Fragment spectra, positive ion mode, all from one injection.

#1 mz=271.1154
top (over 70%)	197.0790 [C8H14NaO4+ loss of C3H6O2]; 271.1153 [precursor]
high (30 to 70%)	123.0418 [C5H8NaO2+]
mid (10 to 30%)	97.0649 [C6H9O+]; 123.0806; 125.0213 [C4H6NaO3+]; 137.0573 [C6H10NaO2+]; 155.0705 [C8H11O3+]; 219.1013; 237.1121
Call: Likely formula C11H20O6 ([M+Na]+, ion C11H20NaO6+). Confidence 0.88. Observed at 2.5 min.

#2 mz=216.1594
top (over 70%)	155.1068 [C9H15O2+ loss of C2H7NO]
high (30 to 70%)	95.0856 [C7H11+]; 97.0649 [C6H9O+]; 109.1014 [C8H13+]
mid (10 to 30%)	111.0807 [C7H11O+]; 123.0807; 139.0756 [C8H11O2+ loss of C3H11NO]; 153.0910 [C9H13O2+ loss of C2H9NO]; 181.0862; 201.1124
Call: Likely formula C11H18O3 ([M+NH4]+, ion C11H22NO3+). Confidence 0.86. Observed at 2.4 min.

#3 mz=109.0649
top (over 70%)	81.0700 [C6H9+ loss of CO]
high (30 to 70%)	79.0544 [C6H7+ loss of CH2O]; 87.0041; 109.0650 [precursor]
low (up to 10%)	67.0546 [C5H7+ loss of C2H2O]; 69.0338 [C4H5O+ loss of C3H4]; 82.0653; 82.0734; 96.0093; 105.0034
Call: The ion is C7H9O+. This scan alone may not settle the call. Confidence 0.98. Observed at 2.4 min.
Possible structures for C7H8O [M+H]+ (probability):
  0.06 Benzyl alcohol, OCc1ccccc1
  0.04 2-propenylfuran, CC=Cc1ccco1
  0.90 not listed

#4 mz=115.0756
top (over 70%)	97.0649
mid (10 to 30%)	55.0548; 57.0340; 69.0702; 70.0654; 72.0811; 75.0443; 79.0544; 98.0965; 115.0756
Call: Mass differences fit H2O to 97.0649, 2 H2O to 79.0544, CH2O2 to 69.0702, C2H4O2 to 55.0548. Fragments with one fitting formula: 97.0649 C6H9O+, 75.0443 C3H7O2+, 70.0654 C4H8N+, 69.0702 C5H9+, 57.0340 C3H5O+, 55.0548 C4H7+. Observed at 2.5 min.

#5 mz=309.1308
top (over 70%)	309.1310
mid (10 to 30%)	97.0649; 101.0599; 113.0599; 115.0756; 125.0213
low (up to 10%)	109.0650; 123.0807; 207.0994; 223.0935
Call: Fragments with one fitting formula: 115.0756 C6H11O2+, 113.0599 C6H9O2+, 109.0650 C7H9O+, 101.0599 C5H9O2+, 97.0649 C6H9O+. Observed at 2.4 min.

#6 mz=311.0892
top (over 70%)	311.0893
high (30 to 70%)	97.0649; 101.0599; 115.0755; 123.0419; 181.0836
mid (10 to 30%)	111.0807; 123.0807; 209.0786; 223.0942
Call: Fragments with one fitting formula: 115.0755 C6H11O2+, 111.0807 C7H11O+, 101.0599 C5H9O2+, 97.0649 C6H9O+. Observed at 2.4 min.

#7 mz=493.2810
top (over 70%)	155.1180 [C8H15N2O+]; 265.0861 [C17H13O3+]; 493.2805 [precursor]
high (30 to 70%)	98.0965 [C6H12N+]; 120.0573 [C8H8O+•]; 251.0703 [C16H11O3+]
mid (10 to 30%)	84.0810 [C5H10N+]; 112.1122 [C7H14N+]; 119.0495 [C8H7O+]; 229.2021 [C11H25N4O+]
Call: Tentatively O=C1C2c3cc(ccc3OC2c2ccc(O)cc2)C2CC(O)=NCCCN1CCCCNCCCN2 or a related isomer (C28H36N4O4, [M+H]+). Class: 2-arylbenzofuran flavonoids. Confidence 0.52. Observed at 2.5 min.
Possible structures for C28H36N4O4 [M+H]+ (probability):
  0.37 O=C1C2c3cc(ccc3OC2c2ccc(O)cc2)C2CC(O)=NCCCN1CCCCNCCCN2
  0.08 O=C1CC2NCCCCNCCCN(CCCN1)C(=O)C1c3cc2ccc3OC1c1ccc(O)cc1
  0.08 O=C1CC2NCCCNCCCCN(CCCN1)C(=O)C=Cc1ccc(O)c(c1)Oc1ccc2cc1
  0.06 O=C1CC2NCCCNCCCCN(CCCN1)C(=O)C1c3c(cccc32)OC1c1ccc(O)cc1
  0.41 not listed

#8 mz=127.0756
top (over 70%)	71.0495 [C4H7O+ loss of C3H4O]; 81.0701 [C6H9+ loss of CH2O2]
high (30 to 70%)	109.0650 [C7H9O+ loss of H2O]; 127.0756 [precursor]
mid (10 to 30%)	55.0548 [C4H7+ loss of C3H4O2]; 79.0545 [C6H7+ loss of CH4O2]; 83.0493 [C5H7O+ loss of C2H4O]; 84.9598; 100.0244; 105.0035
Call: Likely formula C7H10O2 ([M+H]+, ion C7H11O2+). Confidence 0.85. Observed at 2.5 min.

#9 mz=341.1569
top (over 70%)	209.0787 [C9H14NaO4+]
high (30 to 70%)	183.0631 [C7H12NaO4+]; 341.1570 [precursor]
mid (10 to 30%)	123.0419 [C5H8NaO2+]; 177.0544 [C10H9O3+]; 210.0820
low (up to 10%)	70.0654; 86.0966; 125.0213 [C4H6NaO3+]; 181.0838 [C8H14NaO3+]
Call: Likely formula C15H26O7 ([M+Na]+, ion C15H26NaO7+). Confidence 0.79. Observed at 2.3 min.

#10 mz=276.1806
top (over 70%)	97.0649 [C6H9O+]; 115.0756 [C6H11O2+]
high (30 to 70%)	123.0807; 125.0600 [C7H9O2+]
mid (10 to 30%)	69.0702 [C5H9+]; 101.0598 [C5H9O2+]; 109.0650 [C7H9O+]; 139.0757 [C8H11O2+]; 165.0911 [C10H13O2+]
low (up to 10%)	169.0862
Call: Likely formula C13H22O5 ([M+NH4]+, ion C13H26NO5+). Confidence 0.85. Observed at 2.4 min.

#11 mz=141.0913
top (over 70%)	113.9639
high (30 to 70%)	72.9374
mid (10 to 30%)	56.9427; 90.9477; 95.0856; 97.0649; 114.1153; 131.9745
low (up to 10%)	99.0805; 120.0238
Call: Likely formula C8H12O2 ([M+H]+, ion C8H13O2+). Some main peaks are unassigned, so the spectrum may be mixed. Observed at 2.3 min.

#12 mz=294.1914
top (over 70%)	101.0598 [C5H9O2+]
high (30 to 70%)	59.0496 [C3H7O+]; 97.0650 [C6H9O+]; 99.0442 [C5H7O2+]; 113.0599 [C6H9O2+]; 207.0995
mid (10 to 30%)	71.0494 [C4H7O+]; 123.0806; 125.0599 [C7H9O2+]; 131.0707 [C6H11O3+]
Call: Likely formula C13H24O6 ([M+NH4]+, ion C13H28NO6+). This scan alone may not settle the call. Confidence 0.75. Observed at 2.4 min.

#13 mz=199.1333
top (over 70%)	123.0806
high (30 to 70%)	97.0649 [C6H9O+]; 101.0598 [C5H9O2+ loss of C6H10O]; 121.1014
mid (10 to 30%)	95.0856 [C7H11+]; 128.9510; 153.0912 [C9H13O2+ loss of C2H6O]; 155.1068 [C9H15O2+ loss of C2H4O]; 181.0861
low (up to 10%)	69.0338 [C4H5O+]
Call: Likely formula C11H18O3 ([M+H]+, ion C11H19O3+). Confidence 0.83. Observed at 2.4 min.

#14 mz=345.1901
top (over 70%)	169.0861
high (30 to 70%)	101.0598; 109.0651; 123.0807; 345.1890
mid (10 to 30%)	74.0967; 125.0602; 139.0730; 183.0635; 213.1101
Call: Fragments with one fitting formula: 125.0602 C7H9O2+, 109.0651 C7H9O+, 101.0598 C5H9O2+, 74.0967 C4H12N+. Observed at 2.5 min.

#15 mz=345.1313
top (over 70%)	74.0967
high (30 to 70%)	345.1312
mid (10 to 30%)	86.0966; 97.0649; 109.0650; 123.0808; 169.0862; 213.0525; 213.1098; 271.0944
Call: Fragments with one fitting formula: 109.0650 C7H9O+, 97.0649 C6H9O+, 86.0966 C5H12N+, 74.0967 C4H12N+. Observed at 2.4 min.

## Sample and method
Species: Mus musculus
Instrument: Q Exactive
Preparation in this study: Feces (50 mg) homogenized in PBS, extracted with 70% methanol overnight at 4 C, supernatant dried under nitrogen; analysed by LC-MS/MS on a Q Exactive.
Material: feces
Treatment: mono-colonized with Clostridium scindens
Dataset: Mono-Colonized GF Reporter Mice
MassIVE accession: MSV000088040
